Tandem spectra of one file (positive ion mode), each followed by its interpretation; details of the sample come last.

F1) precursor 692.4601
85.0767	6
85.1017	18 = C6H13+
87.0445	5 = C4H7O2+
89.0602	100 = C4H9O2+
97.1016	7 = C7H13+
117.0913	7 = C6H13O2+
133.0860	59 = C6H13O3+
177.1121	22 = C8H17O4+
313.3097	7 = C20H41O2+
371.2272	6 = C16H35O9+
595.4772	27
596.4827	13
612.5039	17
613.5065	9
Call: Tentative composition C35H66NO12+. The call may need more than this one scan. It comes off at 6.5 min.
Candidates for C35H62O12 [M+NH4]+, with the chance of each: CCCCCCCCc1ccc(OCCOCCOCCOCCOCCOCCOCCOCCOCCOCCC(=O)O)cc1 (10%) | CCCCCCCCc1ccc(OCCOCCOCCOCCOCCOCCOCCOCCOCCOCC(=O)OC)cc1 (3%) | other (87%)

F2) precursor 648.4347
83.0861	5 = C6H11+
85.1017	17 = C6H13+
89.0602	100 = C4H9O2+
97.1016	6 = C7H13+
117.0912	6 = C6H13O2+
133.0860	57 = C6H13O3+
177.1121	18 = C8H17O4+
313.3102	7 = C20H41O2+
327.2012	12 = C14H31O8+
357.3356	5 = C22H45O3+
551.4514	40 = C30H63O8+ (loss of H3NO3S)
552.4551	16
568.4780	13
569.4811	5
Call: Tentatively CCCCCCCCCCCCCCCCOCCOCCOCCOCCOCCOCCOCCOS(=O)(=O)O or a related isomer (C30H62O11S, [M+NH4]+). It comes off at 6.5 min.
Candidates for C30H62O11S [M+NH4]+, with the chance of each: CCCCCCCCCCCCCCCCOCCOCCOCCOCCOCCOCCOCCOS(=O)(=O)O (51%) | other (49%)

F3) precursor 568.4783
83.0862	4 = C6H11+
85.1017	18 = C6H13+
87.0446	5 = C4H7O2+
89.0602	100
90.0646	4
97.1017	8 = C7H13+
111.1173	3
117.0925	4
133.0860	54
177.1120	19
313.3101	5
327.2010	8 = C14H31O8+
551.4524	9 = C30H63O8+ (loss of NH3)
552.4656	4
Call: Tentatively CCCCCCCCCCCCCCCCOCCOCCOCCOCCOCCOCCOCCO or a related isomer (C30H62O8, [M+NH4]+). Class: Organooxygen compounds. It comes off at 6.5 min.
Candidates for C30H62O8 [M+NH4]+, with the chance of each: CCCCCCCCCCCCCCCCOCCOCCOCCOCCOCCOCCOCCO (70%) | other (30%)

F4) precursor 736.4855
85.0767	8
85.1018	16 = C6H13+
87.0446	7 = C4H7O2+
89.0602	100 = C4H9O2+
97.1016	7 = C7H13+
117.0912	8 = C6H13O2+
133.0860	59 = C6H13O3+
177.1121	19 = C8H17O4+
313.3104	7 = C20H41O2+
357.3359	5 = C22H45O3+
639.5041	19 = C34H71O10+ (loss of H3NO3S)
640.5154	12
656.5313	18
657.5331	9
Call: Tentatively CCCCCCCCCCCCCCCCOCCOCCOCCOCCOCCOCCOCCOCCOCCOS(=O)(=O)O or a related isomer (C34H70O13S, [M+NH4]+). It comes off at 6.5 min.
Candidates for C34H70O13S [M+NH4]+, with the chance of each: CCCCCCCCCCCCCCCCOCCOCCOCCOCCOCCOCCOCCOCCOCCOS(=O)(=O)O (56%) | other (44%)

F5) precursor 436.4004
83.0870	5
85.1018	20 = C6H13+
87.0447	11 = C4H7O2+
89.0603	100
90.0645	6
97.1028	5
107.0719	9
133.0860	45
151.0967	8 = C6H15O4+
177.1127	10
195.1228	35 = C8H19O5+
419.3731	30 = C24H51O5+ (loss of NH3)
420.3767	11
Call: [M+NH4]+ of C24H50O5; probably 2-[2-[2-(2-hexadecoxyethoxy)ethoxy]ethoxy]ethanol, CCCCCCCCCCCCCCCCOCCOCCOCCOCCO or a near isomer. Class: Organooxygen compounds. It comes off at 6.5 min.
Candidates for C24H50O5 [M+NH4]+, with the chance of each: 2-[2-[2-(2-hexadecoxyethoxy)ethoxy]ethoxy]ethanol, CCCCCCCCCCCCCCCCOCCOCCOCCOCCO (72%) | other (28%)

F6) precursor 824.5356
85.0767	7
85.1017	18 = C6H13+
87.0446	10 = C4H7O2+
89.0603	100 = C4H9O2+
97.1016	8 = C7H13+
117.0912	12 = C6H13O2+
133.0860	51 = C6H13O3+
177.1122	19 = C8H17O4+
313.3101	6 = C20H41O2+
727.5555	10 = C38H79O12+ (loss of H3NO3S)
728.5840	27
729.5852	8
744.5859	18
745.5886	9
Call: Tentative composition C38H82NO15S+. A better scan would help confirm this. It comes off at 6.5 min.
Candidates for C38H78O15S [M+NH4]+, with the chance of each: CCCCCCCCCCCCCCCCOCCOCCOCCOCCOCCOCCOCCOCCOCCOCCOCCOS(=O)(=O)O (in silico) (10%) | other (90%)

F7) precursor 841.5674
83.0870	7
85.1018	15 = C6H13+
87.0447	10 = C4H7O2+
89.0603	100 = C4H9O2+
97.1027	8
117.0913	12 = C6H13O2+
133.0860	64 = C6H13O3+
151.0998	6
177.1124	21 = C8H17O4+
313.3146	7
727.5574	21
728.5538	13 = C37H78NO12+
744.5823	64
745.5856	29
Call: Tentative composition C38H85N2O15S+. This ion alone may not settle the call. It comes off at 6.5 min.

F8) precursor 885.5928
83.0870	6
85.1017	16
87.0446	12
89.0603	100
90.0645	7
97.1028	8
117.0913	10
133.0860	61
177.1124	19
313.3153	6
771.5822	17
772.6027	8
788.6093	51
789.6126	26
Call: Small ions: 133.0860 C6H13O3+, 117.0913 C6H13O2+, 89.0603 C4H9O2+, 87.0446 C4H7O2+, 85.1017 C6H13+. No formula scored well. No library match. It comes off at 6.5 min.

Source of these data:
Listed for the study as a whole: Homo sapiens, environmental samples
Mass spectrometer: Orbitrap (Q-Exactive)
Study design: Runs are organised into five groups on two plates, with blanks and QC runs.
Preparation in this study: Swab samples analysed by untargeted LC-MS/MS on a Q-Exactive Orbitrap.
Material: swab
